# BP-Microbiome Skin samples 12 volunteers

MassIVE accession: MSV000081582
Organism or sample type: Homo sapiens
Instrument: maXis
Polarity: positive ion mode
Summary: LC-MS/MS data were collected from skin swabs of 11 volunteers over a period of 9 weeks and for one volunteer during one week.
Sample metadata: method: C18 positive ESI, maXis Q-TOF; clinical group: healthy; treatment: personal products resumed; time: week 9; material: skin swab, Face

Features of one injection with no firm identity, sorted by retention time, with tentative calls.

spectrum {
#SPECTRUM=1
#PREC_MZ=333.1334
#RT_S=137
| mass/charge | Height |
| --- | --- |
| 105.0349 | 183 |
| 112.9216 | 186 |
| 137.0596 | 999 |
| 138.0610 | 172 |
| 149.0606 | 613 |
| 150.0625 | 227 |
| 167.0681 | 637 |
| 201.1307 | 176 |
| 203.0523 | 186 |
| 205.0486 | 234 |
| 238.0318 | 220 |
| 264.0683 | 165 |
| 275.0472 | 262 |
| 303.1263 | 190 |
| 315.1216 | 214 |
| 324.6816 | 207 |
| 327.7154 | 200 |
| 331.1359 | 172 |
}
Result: Best ion formula, uncertain: C18H21O6+. Much of the strong signal is not assigned to this ion.

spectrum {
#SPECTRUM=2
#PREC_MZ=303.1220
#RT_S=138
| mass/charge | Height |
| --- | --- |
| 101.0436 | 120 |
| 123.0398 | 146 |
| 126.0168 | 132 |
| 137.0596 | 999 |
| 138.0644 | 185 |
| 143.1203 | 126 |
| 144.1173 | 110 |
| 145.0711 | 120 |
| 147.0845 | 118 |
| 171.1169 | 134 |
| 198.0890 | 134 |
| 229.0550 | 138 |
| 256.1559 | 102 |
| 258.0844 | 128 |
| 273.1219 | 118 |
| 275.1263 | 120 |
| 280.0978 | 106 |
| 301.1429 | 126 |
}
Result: Best ion formula, uncertain: C17H19O5+. A better scan would help confirm this.

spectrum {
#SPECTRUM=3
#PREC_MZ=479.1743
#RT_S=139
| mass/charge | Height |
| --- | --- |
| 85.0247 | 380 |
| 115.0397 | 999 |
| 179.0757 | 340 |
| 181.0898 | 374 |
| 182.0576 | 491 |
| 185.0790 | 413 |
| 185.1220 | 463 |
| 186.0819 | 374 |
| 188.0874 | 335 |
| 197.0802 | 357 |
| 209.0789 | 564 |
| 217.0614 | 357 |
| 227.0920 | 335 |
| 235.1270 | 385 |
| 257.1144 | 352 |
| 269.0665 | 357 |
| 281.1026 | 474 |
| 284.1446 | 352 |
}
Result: [M+H]+ of C20H30O13; a weak lead is Kelampayoside A, COc1cc(OC2OC(COC3OCC(O)(CO)C3O)C(O)C(O)C2O)cc(OC)c1OC or something close to it.

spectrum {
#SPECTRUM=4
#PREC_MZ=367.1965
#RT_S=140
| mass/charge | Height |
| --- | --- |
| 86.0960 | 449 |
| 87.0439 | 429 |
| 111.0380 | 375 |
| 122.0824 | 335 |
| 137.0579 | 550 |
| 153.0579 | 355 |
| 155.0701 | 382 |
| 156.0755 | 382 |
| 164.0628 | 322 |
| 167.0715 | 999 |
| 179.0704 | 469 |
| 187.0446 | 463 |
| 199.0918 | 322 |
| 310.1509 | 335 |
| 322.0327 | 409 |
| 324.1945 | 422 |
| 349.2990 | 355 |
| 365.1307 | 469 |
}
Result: Small ions: 87.0439 C4H7O2+, 86.0960 C5H12N+. No confident formula. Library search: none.

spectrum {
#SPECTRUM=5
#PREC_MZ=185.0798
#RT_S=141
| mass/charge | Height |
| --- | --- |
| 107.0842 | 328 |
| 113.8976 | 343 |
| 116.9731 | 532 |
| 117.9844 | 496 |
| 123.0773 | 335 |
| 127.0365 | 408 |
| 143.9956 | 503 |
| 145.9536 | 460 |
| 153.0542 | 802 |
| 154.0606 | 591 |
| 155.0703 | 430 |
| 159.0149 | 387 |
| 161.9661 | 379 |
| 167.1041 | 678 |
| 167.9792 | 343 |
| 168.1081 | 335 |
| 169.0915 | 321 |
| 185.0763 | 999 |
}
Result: Losses from the precursor: CH4O to 153.0542. No confident formula. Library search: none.

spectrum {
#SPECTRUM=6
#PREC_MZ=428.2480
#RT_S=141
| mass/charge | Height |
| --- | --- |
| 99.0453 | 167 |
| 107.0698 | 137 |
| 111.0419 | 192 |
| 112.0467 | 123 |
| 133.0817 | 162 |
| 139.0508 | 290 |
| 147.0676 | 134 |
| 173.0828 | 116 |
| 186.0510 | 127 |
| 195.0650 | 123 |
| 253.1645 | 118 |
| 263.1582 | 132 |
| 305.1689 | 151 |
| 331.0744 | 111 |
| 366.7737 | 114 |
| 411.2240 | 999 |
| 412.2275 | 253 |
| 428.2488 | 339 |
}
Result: Small ions: 107.0698 C4H11O3+, 99.0453 C5H7O2+. No confident formula. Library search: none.

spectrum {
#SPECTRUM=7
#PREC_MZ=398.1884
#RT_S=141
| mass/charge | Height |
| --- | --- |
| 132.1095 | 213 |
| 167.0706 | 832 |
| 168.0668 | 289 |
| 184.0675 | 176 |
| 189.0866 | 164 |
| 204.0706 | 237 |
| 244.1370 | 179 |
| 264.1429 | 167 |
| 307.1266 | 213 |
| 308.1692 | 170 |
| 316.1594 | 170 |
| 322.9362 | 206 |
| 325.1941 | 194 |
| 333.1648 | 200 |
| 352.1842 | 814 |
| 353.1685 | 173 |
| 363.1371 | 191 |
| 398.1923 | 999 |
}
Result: Losses from the precursor: CH3NO to 353.1685, CH2O2 to 352.1842, C3H9NO2 to 307.1266. No confident formula. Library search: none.

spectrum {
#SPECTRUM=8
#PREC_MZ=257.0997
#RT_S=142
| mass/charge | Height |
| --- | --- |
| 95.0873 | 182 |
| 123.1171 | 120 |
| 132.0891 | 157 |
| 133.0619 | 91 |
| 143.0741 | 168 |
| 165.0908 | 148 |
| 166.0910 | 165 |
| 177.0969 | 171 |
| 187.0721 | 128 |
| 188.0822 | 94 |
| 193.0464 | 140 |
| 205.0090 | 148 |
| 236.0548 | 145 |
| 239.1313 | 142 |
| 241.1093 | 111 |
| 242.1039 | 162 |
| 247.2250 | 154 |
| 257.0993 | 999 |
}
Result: The ion is C10H18NaO6+. Another ion of the same compound would help confirm this.

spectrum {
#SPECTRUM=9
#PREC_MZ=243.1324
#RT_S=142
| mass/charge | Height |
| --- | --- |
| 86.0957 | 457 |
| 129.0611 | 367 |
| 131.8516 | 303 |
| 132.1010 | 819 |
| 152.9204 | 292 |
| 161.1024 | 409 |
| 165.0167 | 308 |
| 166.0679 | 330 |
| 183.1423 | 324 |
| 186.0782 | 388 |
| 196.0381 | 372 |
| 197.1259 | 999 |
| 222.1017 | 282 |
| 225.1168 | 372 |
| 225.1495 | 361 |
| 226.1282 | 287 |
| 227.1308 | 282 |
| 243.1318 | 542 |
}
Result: The ion is C11H19N2O4+. A better scan would help confirm this. Much of the strong signal is not assigned to this ion.

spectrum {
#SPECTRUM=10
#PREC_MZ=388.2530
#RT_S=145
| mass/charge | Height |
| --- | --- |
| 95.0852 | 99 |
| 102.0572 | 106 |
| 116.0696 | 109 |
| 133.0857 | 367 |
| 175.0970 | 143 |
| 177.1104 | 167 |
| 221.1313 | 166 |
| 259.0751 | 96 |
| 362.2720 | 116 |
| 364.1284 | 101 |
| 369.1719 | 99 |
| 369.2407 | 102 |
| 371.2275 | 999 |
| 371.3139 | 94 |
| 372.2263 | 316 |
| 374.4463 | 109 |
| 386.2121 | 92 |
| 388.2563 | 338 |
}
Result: [M+NH4]+ of C16H34O9; a weak lead is Octaethylene glycol, OCCOCCOCCOCCOCCOCCOCCOCCO or something close to it. A better scan would help confirm this.
Peaks: 388.2563 C16H38NO9+ (precursor); 371.2275 C16H35O9+ (loss of NH3); 177.1104 C8H17O4+; 175.0970 C8H15O4+; 133.0857 C6H13O3+; 95.0852 C7H11+
Ranked candidates for C16H34O9 [M+NH4]+: Octaethylene glycol, OCCOCCOCCOCCOCCOCCOCCOCCO, p=31%; not listed, p=69%

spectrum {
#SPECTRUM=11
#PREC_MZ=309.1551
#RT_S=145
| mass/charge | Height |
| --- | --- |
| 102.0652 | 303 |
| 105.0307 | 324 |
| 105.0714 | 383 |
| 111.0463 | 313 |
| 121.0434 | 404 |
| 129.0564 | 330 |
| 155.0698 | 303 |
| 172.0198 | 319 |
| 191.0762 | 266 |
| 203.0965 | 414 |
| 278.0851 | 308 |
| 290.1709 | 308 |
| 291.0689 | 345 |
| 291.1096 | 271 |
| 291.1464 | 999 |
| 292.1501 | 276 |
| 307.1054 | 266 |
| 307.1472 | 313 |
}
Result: Best ion formula, uncertain: C13H25O8+. Much of the strong signal is not assigned to this ion.

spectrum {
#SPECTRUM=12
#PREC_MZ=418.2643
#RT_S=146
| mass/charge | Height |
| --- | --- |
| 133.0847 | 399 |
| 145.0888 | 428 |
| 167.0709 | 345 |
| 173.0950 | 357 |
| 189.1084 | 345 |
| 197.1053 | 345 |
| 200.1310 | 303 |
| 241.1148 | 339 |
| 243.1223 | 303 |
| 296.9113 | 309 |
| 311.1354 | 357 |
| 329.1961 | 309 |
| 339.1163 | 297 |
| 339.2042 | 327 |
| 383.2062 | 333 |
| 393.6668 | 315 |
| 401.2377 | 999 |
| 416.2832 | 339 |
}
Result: Losses from the precursor: NH3 to 401.2377. No confident formula. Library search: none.

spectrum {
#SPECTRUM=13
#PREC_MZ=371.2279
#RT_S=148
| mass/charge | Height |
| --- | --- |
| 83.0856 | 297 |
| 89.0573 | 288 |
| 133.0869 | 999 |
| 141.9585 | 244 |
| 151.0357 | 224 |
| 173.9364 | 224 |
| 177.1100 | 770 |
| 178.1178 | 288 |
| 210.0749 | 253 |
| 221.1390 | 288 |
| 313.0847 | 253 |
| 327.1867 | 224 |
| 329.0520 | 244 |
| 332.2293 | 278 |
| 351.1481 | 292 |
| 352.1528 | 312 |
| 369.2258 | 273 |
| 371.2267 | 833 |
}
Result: The ion is C16H35O9+. A better scan would help confirm this. Much of the strong signal is not assigned to this ion.

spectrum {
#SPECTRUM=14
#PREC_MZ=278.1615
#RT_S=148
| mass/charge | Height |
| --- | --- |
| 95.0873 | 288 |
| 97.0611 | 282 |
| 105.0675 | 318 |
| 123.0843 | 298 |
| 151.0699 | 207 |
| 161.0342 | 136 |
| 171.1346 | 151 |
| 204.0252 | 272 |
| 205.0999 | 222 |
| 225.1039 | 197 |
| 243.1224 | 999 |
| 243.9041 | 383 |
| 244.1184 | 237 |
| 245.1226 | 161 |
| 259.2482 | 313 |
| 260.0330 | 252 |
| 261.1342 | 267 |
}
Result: Losses from the precursor: NH3 to 261.1342, H2O + NH3 to 243.1224. No confident formula. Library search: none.

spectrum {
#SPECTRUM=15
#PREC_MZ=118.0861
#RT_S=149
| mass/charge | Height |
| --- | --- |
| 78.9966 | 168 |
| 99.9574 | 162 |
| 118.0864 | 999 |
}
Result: The ion is C5H12NO2+. A better scan would help confirm this.

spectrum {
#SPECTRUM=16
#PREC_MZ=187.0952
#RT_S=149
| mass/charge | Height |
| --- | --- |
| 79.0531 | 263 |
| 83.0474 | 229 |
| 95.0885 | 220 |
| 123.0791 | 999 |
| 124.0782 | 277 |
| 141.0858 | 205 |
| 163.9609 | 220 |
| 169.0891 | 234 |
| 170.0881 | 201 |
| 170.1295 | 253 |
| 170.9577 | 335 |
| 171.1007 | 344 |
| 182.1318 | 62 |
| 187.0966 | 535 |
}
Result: The ion is C9H15O4+. A better scan would help confirm this.

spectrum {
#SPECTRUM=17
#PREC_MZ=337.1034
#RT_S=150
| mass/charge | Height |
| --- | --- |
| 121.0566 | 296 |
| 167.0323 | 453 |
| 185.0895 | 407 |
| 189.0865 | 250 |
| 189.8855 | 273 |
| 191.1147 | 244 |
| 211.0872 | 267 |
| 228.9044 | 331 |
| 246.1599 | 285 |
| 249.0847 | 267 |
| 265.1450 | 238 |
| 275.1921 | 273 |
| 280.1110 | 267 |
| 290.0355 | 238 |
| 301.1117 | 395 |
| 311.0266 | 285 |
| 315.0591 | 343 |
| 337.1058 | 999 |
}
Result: Best ion formula, uncertain: C18H18NaO5+. Another ion of the same compound would help confirm this. Much of the strong signal is not assigned to this ion.

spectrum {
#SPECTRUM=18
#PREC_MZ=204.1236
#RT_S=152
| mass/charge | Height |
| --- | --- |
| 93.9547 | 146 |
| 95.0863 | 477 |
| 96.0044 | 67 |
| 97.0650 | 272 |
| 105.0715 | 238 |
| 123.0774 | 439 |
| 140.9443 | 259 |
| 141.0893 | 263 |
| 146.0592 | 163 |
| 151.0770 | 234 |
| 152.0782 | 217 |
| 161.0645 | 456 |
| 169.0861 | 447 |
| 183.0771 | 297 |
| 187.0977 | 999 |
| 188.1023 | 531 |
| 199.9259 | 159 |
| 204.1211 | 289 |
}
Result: The ion is C9H18NO4+. Much of the strong signal is not assigned to this ion.

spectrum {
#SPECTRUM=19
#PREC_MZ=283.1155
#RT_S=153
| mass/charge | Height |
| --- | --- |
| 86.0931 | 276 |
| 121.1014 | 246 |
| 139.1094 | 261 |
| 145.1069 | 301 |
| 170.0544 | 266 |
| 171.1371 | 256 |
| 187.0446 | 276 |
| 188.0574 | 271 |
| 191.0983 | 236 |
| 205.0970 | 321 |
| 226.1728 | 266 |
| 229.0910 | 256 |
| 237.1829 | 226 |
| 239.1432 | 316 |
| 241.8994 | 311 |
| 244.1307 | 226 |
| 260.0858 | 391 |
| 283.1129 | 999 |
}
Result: Small ions: 170.0544 C6H8N3O3+, 145.1069 C5H13N4O+, 121.1014 C9H13+. No confident formula. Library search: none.

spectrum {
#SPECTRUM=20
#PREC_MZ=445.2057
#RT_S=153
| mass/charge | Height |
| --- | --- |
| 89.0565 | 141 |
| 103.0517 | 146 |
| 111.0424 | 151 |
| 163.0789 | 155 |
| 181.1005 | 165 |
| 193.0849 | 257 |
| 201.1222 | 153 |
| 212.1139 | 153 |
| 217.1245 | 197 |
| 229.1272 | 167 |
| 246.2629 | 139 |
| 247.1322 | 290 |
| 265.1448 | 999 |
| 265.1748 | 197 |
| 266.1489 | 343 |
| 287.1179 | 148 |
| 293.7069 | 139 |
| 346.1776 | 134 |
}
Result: Likely formula C21H32O10 ([M+H]+, ion C21H33O10+). Much of the strong signal is not assigned to this ion.

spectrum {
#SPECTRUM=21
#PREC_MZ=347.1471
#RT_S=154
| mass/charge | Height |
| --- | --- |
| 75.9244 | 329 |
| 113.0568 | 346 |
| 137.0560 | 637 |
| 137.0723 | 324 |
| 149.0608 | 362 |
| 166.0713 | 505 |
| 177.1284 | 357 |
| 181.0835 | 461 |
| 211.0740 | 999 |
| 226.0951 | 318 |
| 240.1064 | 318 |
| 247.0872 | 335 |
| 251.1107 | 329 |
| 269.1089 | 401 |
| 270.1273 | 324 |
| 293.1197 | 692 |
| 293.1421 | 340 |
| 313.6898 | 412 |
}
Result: Best ion formula, uncertain: C19H23O6+. A better scan would help confirm this. Much of the strong signal is not assigned to this ion.

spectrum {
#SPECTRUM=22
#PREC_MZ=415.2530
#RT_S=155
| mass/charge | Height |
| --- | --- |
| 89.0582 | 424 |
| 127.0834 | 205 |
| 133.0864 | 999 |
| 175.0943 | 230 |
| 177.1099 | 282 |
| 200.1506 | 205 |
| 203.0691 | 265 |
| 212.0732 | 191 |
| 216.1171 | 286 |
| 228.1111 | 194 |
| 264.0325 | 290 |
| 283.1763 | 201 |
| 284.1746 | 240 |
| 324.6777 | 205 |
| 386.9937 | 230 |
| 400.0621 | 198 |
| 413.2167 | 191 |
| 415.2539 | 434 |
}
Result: Likely Nonaethylene glycol, OCCOCCOCCOCCOCCOCCOCCOCCOCCO (C18H38O10, [M+H]+). Much of the strong signal is not assigned to this ion.

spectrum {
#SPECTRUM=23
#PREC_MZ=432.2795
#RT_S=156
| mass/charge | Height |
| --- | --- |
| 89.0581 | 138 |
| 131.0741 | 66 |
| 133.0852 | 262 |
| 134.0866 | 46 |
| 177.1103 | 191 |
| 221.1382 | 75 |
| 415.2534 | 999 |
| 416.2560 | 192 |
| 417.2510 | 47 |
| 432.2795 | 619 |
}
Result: Likely Nonaethylene glycol, OCCOCCOCCOCCOCCOCCOCCOCCOCCO (C18H38O10, [M+NH4]+).
Peaks: 432.2795 C18H42NO10+ (precursor); 415.2534 C18H39O10+ (loss of NH3); 221.1382 C10H21O5+ (*CCOCCOCCOCCOCCO); 177.1103 C8H17O4+ (*CCOCCOCCOCCO); 133.0852 C6H13O3+ (*CCOCCOCCO)
Ranked candidates for C18H38O10 [M+NH4]+: Nonaethylene glycol, OCCOCCOCCOCCOCCOCCOCCOCCOCCO, p=83%; not listed, p=17%

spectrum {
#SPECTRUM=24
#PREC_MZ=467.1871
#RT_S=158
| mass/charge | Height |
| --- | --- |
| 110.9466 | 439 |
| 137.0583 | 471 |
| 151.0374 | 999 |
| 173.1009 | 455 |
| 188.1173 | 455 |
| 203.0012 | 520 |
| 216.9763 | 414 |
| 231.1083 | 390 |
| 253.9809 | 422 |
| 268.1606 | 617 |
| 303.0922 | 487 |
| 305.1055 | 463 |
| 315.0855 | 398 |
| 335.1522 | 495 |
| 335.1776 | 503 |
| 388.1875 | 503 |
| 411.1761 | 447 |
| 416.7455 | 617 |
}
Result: Best ion formula, uncertain: C21H32NaO10+. Another ion of the same compound would help confirm this. Much of the strong signal is not assigned to this ion.

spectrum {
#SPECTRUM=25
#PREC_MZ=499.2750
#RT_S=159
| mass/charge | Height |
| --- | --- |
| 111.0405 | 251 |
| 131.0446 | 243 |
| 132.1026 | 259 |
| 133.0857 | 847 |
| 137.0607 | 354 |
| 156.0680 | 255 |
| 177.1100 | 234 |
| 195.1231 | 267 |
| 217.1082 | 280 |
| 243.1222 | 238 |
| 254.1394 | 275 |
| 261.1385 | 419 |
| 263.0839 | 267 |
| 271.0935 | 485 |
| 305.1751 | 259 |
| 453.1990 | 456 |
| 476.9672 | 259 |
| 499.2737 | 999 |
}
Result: Best ion formula, uncertain: C22H43O12+. Another ion of the same compound would help confirm this. Much of the strong signal is not assigned to this ion.
